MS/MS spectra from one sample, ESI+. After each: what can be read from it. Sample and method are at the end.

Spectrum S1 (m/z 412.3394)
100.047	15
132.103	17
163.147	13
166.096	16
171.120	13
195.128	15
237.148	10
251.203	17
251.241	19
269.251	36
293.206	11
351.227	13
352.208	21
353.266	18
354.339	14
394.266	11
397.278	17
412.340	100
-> Ion formula probably C24H46NO4+. A better scan would help confirm this. RT 6.4 min.

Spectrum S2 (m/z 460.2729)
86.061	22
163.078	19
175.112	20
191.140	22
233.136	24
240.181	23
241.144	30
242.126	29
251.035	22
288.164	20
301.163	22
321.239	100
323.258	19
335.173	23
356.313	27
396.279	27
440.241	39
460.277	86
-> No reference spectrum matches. Formula: undetermined. By mass alone: 86.061 C4H8NO+. RT 4.4 min.

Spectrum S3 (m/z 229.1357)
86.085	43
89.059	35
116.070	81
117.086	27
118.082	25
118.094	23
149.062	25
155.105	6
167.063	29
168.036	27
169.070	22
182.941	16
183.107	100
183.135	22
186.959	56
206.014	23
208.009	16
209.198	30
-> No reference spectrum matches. Formula: undetermined. RT 0.8 min.

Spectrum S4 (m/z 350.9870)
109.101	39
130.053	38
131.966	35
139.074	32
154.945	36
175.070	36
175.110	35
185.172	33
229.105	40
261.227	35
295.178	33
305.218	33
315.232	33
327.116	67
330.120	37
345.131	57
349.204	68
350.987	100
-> Ion formula probably C10H13KN2NaO4S2+. This ion alone may not settle the call. Some main peaks are unassigned, so the spectrum may be mixed. RT 5.0 min.

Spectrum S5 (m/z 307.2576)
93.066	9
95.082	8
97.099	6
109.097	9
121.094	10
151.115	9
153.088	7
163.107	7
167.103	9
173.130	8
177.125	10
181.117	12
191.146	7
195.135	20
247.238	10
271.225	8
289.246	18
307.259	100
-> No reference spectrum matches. Formula candidates: C15H35N2O4+, score 0.41. Losses from the precursor: H2O to 289.246, C2H4O2 to 247.238. RT 7.7 min.

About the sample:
Organism: Homo sapiens
Instrument: maXis
Preparation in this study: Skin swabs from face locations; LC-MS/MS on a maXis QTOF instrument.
Sample metadata: treatment: Colgate facial cleanser; material: facial skin swab; time: day 14, 84 hours after use
Project: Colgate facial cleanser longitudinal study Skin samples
Keywords: Facial cleanser, skin, temporal
MassIVE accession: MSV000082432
